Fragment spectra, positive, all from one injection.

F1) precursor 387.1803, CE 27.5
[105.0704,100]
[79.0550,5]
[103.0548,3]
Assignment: [M+H]+ of C22H26O6; best candidate, uncertain: Cc1ccc(C2OC3COC(c4ccc(C)cc4)OC3C(C(O)CO)O2)cc1. Estimated probability 0.59.
Chance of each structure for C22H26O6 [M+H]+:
  Cc1ccc(C2OC3COC(c4ccc(C)cc4)OC3C(C(O)CO)O2)cc1: 0.59
  something else: 0.41
Peak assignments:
  79.0550 = C6H7+
  105.0704 = C8H9+

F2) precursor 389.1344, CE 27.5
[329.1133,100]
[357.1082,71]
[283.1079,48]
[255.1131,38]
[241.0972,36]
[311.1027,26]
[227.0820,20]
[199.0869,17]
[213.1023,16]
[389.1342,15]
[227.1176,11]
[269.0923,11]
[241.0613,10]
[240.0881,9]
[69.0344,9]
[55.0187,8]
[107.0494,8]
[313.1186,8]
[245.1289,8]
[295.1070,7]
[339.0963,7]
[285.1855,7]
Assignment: C19H21N2O7+; most likely C19H20N2O7 as [M+H]+. No structure assigned. Estimated probability 0.79.
Peak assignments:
  55.0187 = C3H3O+
  69.0344 = C4H5O+
  107.0494 = C7H7O+
  199.0869 = C12H11N2O+
  213.1023 = C13H13N2O+
  227.0820 = C13H11N2O2+
  227.1176 = C14H15N2O+
  240.0881 = C11H14NO5+
  241.0613 = C13H9N2O3+
  241.0972 = C14H13N2O2+
  245.1289 = C14H17N2O2+
  255.1131 = C15H15N2O2+
  269.0923 = C15H13N2O3+
  283.1079 = C16H15N2O3+
  311.1027 = C17H15N2O4+ (C2H6O3 lost)
  313.1186 = C17H17N2O4+ (C2H4O3 lost)
  329.1133 = C17H17N2O5+ (C2H4O2 lost)
  357.1082 = C18H17N2O6+ (CH4O lost)
  389.1342 = C19H21N2O7+ (precursor)

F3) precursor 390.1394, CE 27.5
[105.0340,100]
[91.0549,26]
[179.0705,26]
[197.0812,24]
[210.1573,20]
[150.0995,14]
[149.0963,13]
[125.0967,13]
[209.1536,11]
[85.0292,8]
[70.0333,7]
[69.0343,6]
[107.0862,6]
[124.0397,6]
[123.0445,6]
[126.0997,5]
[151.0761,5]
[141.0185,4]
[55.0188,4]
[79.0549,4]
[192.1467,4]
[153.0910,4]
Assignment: Tentatively O=C(OCC(O)COC1OC(C(=O)O)C(O)C(O)C1O)c1ccccc1 or a related isomer (C16H20O10, [M+NH4]+). Estimated probability 0.52.
Chance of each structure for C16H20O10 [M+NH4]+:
  O=C(OCC(O)COC1OC(C(=O)O)C(O)C(O)C1O)c1ccccc1: 0.52
  O=C(OCC(CO)OC1OC(C(=O)O)C(O)C(O)C1O)c1ccccc1 (in silico): 0.07
  something else: 0.41
Peak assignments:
  55.0188 = C3H3O+
  69.0343 = C4H5O+
  79.0549 = C6H7+
  85.0292 = C4H5O2+
  91.0549 = C7H7+
  105.0340 = C7H5O+
  107.0862 = C8H11+
  123.0445 = C7H7O2+
  125.0967 = C8H13O+
  141.0185 = C6H5O4+
  149.0963 = C10H13O+
  151.0761 = C9H11O2+
  153.0910 = C9H13O2+
  179.0705 = C10H11O3+
  197.0812 = C10H13O4+
  209.1536 = C13H21O2+

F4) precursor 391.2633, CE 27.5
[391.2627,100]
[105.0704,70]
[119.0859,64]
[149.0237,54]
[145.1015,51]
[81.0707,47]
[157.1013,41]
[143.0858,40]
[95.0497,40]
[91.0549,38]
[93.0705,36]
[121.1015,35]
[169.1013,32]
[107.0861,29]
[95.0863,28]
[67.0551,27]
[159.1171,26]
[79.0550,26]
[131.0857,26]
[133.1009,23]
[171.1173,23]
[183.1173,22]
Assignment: Small ions: 171.1173 C13H15+, 169.1013 C13H13+, 159.1171 C12H15+, 157.1013 C12H13+, 145.1015 C11H13+, 143.0858 C11H11+, 131.0857 C10H11+, 121.1015 C9H13+, 119.0859 C9H11+, 107.0861 C8H11+, 105.0704 C8H9+, 95.0863 C7H11+, 95.0497 C6H7O+, 93.0705 C7H9+, 91.0549 C7H7+. Possible markers: 91.0549 (benzyl or tropylium). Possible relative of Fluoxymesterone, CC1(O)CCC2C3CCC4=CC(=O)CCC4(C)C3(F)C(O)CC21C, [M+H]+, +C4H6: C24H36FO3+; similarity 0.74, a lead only.

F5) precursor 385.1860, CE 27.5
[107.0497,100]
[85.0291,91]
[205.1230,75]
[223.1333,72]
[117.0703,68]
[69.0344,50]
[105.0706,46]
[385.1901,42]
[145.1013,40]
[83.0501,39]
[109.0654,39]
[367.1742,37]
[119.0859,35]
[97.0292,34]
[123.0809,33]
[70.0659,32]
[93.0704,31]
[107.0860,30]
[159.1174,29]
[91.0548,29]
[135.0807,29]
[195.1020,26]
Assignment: Losses from the precursor: C6H10O5 to 223.1333, C6H12O6 to 205.1230. Small ions: 159.1174 C12H15+, 145.1013 C11H13+, 135.0807 C9H11O+, 123.0809 C8H11O+, 119.0859 C9H11+, 117.0703 C9H9+, 109.0654 C7H9O+, 107.0860 C8H11+, 107.0497 C7H7O+, 105.0706 C8H9+, 93.0704 C7H9+, 91.0548 C7H7+, 85.0291 C4H5O2+. Possible markers: 91.0548 (benzyl or tropylium).

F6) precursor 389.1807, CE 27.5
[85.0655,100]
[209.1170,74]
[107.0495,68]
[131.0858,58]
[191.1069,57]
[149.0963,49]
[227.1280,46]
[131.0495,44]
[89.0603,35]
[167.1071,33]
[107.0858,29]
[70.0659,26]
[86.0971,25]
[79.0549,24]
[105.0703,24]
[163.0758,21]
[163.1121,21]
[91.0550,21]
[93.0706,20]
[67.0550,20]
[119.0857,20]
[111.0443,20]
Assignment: Losses from the precursor: C6H10O5 to 227.1280, C6H12O6 to 209.1170. Small ions: 167.1071 C10H15O2+, 163.1121 C11H15O+, 149.0963 C10H13O+, 131.0858 C10H11+, 119.0857 C9H11+, 111.0443 C6H7O2+, 107.0858 C8H11+, 107.0495 C7H7O+, 105.0703 C8H9+, 93.0706 C7H9+, 89.0603 C4H9O2+, 86.0971 C5H12N+, 79.0549 C6H7+. Possible markers: 89.0603 (polyethylene glycol unit), 86.0971 (leucine or isoleucine immonium).

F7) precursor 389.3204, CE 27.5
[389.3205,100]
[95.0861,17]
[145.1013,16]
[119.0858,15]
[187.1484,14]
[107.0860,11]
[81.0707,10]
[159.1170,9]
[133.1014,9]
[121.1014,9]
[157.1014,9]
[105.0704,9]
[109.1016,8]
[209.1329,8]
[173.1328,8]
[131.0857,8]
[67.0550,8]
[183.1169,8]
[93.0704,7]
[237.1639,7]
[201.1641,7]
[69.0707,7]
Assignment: Best ion formula, uncertain: C29H41+. Estimated probability 0.78.
Peak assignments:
  67.0550 = C5H7+
  69.0707 = C5H9+
  81.0707 = C6H9+
  93.0704 = C7H9+
  95.0861 = C7H11+
  105.0704 = C8H9+
  107.0860 = C8H11+
  109.1016 = C8H13+
  119.0858 = C9H11+
  121.1014 = C9H13+
  131.0857 = C10H11+
  133.1014 = C10H13+
  145.1013 = C11H13+
  157.1014 = C12H13+
  159.1170 = C12H15+
  173.1328 = C13H17+
  183.1169 = C14H15+
  187.1484 = C14H19+
  201.1641 = C15H21+
  209.1329 = C16H17+
  237.1639 = C18H21+
  389.3205 = C29H41+ (precursor)

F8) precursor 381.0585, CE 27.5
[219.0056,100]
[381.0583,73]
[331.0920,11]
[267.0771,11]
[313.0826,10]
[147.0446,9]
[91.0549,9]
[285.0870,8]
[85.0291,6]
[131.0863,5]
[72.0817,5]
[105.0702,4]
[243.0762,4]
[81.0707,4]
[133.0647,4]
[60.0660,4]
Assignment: Losses from the precursor: C6H10O5 to 219.0056. Small ions: 131.0863 C10H11+, 91.0549 C7H7+, 85.0291 C4H5O2+. Candidate ion formulas, none certain: C16H17N2O5S2+ (74% of fragment height).

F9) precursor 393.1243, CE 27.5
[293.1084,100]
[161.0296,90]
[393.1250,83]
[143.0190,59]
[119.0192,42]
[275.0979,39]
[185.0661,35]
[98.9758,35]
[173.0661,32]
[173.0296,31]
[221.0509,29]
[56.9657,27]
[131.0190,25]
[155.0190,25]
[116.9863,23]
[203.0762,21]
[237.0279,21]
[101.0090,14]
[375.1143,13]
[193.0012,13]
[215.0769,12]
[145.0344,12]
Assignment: Losses from the precursor: H2O to 375.1143.

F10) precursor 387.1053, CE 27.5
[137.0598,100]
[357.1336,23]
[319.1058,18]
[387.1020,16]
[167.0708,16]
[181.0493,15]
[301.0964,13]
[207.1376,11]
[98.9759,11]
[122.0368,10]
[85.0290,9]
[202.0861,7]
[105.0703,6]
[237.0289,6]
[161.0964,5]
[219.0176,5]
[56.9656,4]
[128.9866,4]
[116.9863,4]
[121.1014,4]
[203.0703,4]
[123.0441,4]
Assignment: Best ion formula, uncertain: C18H20NaO8+. Estimated probability 0.61.
Peak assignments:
  85.0290 = C4H5O2+
  105.0703 = C8H9+
  121.1014 = C9H13+
  122.0368 = C7H6O2+•
  137.0598 = C8H9O2+
  161.0964 = C11H13O+
  167.0708 = C9H11O3+
  181.0493 = C9H9O4+
  203.0703 = C12H11O3+
  387.1020 = C18H20NaO8+ (precursor)

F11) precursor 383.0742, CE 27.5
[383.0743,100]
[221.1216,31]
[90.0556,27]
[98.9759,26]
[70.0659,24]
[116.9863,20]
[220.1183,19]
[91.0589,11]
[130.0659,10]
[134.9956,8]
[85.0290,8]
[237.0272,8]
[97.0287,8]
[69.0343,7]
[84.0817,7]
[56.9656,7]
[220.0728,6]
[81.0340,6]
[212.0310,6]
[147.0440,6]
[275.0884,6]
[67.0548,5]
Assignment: Small ions: 130.0659 C9H8N+, 97.0287 C5H5O2+, 90.0556 C3H8NO2+, 85.0290 C4H5O2+, 81.0340 C5H5O+, 67.0548 C5H7+. Possible markers: 130.0659 (indole methylene).

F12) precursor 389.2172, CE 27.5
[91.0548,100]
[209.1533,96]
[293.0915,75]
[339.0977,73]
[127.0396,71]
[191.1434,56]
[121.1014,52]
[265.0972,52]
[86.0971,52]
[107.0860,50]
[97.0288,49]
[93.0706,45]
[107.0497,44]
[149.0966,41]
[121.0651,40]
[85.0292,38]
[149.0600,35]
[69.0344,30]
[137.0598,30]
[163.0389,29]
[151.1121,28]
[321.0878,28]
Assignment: Losses from the precursor: C6H12O6 to 209.1533. Small ions: 151.1121 C10H15O+, 149.0966 C10H13O+, 127.0396 C6H7O3+, 121.1014 C9H13+, 121.0651 C8H9O+, 107.0860 C8H11+, 107.0497 C7H7O+, 97.0288 C5H5O2+, 91.0548 C7H7+, 86.0971 C5H12N+. Possible markers: 91.0548 (benzyl or tropylium), 86.0971 (leucine or isoleucine immonium).

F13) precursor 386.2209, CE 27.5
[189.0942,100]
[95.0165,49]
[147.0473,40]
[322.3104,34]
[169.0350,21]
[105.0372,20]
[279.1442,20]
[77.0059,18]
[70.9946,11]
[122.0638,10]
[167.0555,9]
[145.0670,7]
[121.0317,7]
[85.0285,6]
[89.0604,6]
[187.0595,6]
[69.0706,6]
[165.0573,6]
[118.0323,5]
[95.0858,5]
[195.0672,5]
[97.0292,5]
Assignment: Small ions: 95.0858 C7H11+, 89.0604 C4H9O2+, 85.0285 C4H5O2+.

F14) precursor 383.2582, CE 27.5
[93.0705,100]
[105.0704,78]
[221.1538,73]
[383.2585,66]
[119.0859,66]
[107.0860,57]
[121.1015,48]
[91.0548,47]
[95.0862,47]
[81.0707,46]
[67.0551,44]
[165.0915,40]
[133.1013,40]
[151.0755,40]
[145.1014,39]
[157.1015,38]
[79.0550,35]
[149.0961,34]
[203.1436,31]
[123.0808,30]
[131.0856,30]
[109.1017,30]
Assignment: C25H35O3+; most likely C25H34O3 as [M+H]+. No structure assigned. Likely class: Prenol lipids. Estimated probability 0.74.
Chance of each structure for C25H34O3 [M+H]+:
  5,6-epoxy-3-hydroxy-5,6-dihydro-12'-apo-beta-caroten-12'-al, CC(C=O)=CC=CC=C(C)C=CC=C(C)C=CC12OC1(C)CC(O)CC2(C)C: 0.25
  CC(C=O)=CC=CC=C(C)C=CC=C(C)C=C=C1C(C)(C)CC(O)CC1(C)O: 0.04
  CC(C=CC=C(C)C=CC1=C(C)C(=O)C(O)CC1(C)C)=CC=CC=C(C)CO (in silico): 0.03
  something else: 0.68
Peak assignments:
  67.0551 = C5H7+
  79.0550 = C6H7+
  81.0707 = C6H9+
  91.0548 = C7H7+
  93.0705 = C7H9+
  95.0862 = C7H11+
  105.0704 = C8H9+
  107.0860 = C8H11+
  109.1017 = C8H13+
  119.0859 = C9H11+
  121.1015 = C9H13+
  123.0808 = C8H11O+
  131.0856 = C10H11+
  133.1013 = C10H13+
  145.1014 = C11H13+
  149.0961 = C10H13O+
  151.0755 = C9H11O2+
  157.1015 = C12H13+
  165.0915 = C10H13O2+
  203.1436 = C14H19O+
  221.1538 = C14H21O2+
  383.2585 = C25H35O3+ (precursor)

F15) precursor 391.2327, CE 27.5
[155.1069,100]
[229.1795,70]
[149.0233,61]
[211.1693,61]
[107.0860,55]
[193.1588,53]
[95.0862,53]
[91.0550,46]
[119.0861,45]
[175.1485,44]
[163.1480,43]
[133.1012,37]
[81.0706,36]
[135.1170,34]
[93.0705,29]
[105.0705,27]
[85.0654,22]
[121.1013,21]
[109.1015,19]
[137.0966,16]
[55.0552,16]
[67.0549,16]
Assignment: Losses from the precursor: C6H10O5 to 229.1795, C6H12O6 to 211.1693. Small ions: 163.1480 C12H19+, 155.1069 C9H15O2+, 149.0233 C8H5O3+, 137.0966 C9H13O+, 135.1170 C10H15+, 133.1012 C10H13+, 121.1013 C9H13+, 119.0861 C9H11+, 109.1015 C8H13+, 107.0860 C8H11+, 105.0705 C8H9+, 95.0862 C7H11+, 93.0705 C7H9+, 85.0654 C5H9O+. Possible markers: 149.0233 (phthalate).

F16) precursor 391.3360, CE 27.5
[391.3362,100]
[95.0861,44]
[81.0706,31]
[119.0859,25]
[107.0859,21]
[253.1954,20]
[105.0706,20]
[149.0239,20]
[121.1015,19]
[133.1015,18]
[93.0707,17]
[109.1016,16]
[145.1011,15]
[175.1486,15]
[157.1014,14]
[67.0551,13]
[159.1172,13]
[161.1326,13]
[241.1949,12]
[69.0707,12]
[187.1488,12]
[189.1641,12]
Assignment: Small ions: 161.1326 C12H17+, 159.1172 C12H15+, 157.1014 C12H13+, 145.1011 C11H13+, 133.1015 C10H13+, 121.1015 C9H13+, 119.0859 C9H11+, 109.1016 C8H13+, 107.0859 C8H11+, 105.0706 C8H9+, 95.0861 C7H11+.

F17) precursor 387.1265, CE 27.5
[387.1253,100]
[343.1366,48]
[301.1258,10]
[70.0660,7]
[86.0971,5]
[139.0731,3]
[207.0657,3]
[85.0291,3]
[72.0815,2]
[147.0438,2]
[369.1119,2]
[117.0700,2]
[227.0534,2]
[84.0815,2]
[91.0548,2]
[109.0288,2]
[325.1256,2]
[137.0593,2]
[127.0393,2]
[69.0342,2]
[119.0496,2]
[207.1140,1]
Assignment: Losses from the precursor: CO2 to 343.1366, C3H2O3 to 301.1258. Small ions: 86.0971 C5H12N+, 85.0291 C4H5O2+.

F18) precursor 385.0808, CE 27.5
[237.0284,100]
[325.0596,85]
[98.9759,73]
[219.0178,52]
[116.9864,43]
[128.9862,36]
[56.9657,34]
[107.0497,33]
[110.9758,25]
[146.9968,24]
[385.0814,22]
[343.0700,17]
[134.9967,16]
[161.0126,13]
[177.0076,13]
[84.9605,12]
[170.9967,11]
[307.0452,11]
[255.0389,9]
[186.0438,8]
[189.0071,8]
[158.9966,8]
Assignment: Reads as calcium adduct ion (CaC15H21O9+). Estimated probability 0.61.

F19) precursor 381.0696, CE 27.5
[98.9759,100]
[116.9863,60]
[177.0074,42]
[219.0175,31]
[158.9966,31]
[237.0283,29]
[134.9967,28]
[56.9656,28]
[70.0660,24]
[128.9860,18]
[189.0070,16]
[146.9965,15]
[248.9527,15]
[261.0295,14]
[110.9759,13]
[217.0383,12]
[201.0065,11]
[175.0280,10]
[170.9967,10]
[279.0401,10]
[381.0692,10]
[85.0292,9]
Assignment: Reads as calcium adduct ion (CaC10H19N3O10+). Estimated probability 0.66.

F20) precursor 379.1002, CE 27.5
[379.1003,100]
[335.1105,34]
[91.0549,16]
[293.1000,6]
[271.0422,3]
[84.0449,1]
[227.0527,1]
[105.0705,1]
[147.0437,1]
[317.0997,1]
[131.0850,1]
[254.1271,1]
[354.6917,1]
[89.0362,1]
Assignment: Tentatively O=C(O)CC(=O)OCC1OC(OCc2ccccc2)C(O)C(O)C1O or a related isomer (C16H20O9, [M+Na]+). Estimated probability 0.64.
Chance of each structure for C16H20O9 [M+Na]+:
  O=C(O)CC(=O)OCC1OC(OCc2ccccc2)C(O)C(O)C1O: 0.64
  Cc1ccc(OC2OC(COC(=O)CC(=O)O)C(O)C(O)C2O)cc1 (in silico): 0.03
  something else: 0.33
Peak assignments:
  91.0549 = C7H7+
  227.0527 = C8H12NaO6+
  271.0422 = C9H12NaO8+
  293.1000 = C13H18NaO6+ (C3H2O3 lost)
  335.1105 = C15H20NaO7+ (CO2 lost)
  379.1003 = C16H20NaO9+ (precursor)

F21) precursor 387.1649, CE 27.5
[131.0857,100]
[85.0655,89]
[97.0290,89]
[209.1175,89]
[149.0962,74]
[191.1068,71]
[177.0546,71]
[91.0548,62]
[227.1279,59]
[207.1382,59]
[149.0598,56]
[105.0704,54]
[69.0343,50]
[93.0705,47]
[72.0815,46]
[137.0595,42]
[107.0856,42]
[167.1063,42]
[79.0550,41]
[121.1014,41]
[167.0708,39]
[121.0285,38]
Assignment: Small ions: 167.0708 C9H11O3+, 149.0962 C10H13O+, 131.0857 C10H11+, 121.1014 C9H13+, 107.0856 C8H11+, 105.0704 C8H9+, 97.0290 C5H5O2+, 93.0705 C7H9+, 91.0548 C7H7+, 85.0655 C5H9O+. Possible markers: 91.0548 (benzyl or tropylium).

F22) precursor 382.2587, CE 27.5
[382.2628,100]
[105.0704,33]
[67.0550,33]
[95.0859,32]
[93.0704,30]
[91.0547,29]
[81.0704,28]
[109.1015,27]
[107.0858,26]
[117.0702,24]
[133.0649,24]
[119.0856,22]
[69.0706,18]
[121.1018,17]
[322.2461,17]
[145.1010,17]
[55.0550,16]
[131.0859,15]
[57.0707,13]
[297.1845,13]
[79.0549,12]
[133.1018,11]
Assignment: Small ions: 145.1010 C11H13+, 133.1018 C10H13+, 131.0859 C10H11+, 121.1018 C9H13+, 119.0856 C9H11+, 117.0702 C9H9+, 109.1015 C8H13+, 107.0858 C8H11+, 105.0704 C8H9+, 95.0859 C7H11+, 93.0704 C7H9+, 91.0547 C7H7+, 81.0704 C6H9+, 79.0549 C6H7+. Possible markers: 91.0547 (benzyl or tropylium).

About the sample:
Organism listed for the study: Perilla frutescens
MS platform: Q Exactive
Dataset: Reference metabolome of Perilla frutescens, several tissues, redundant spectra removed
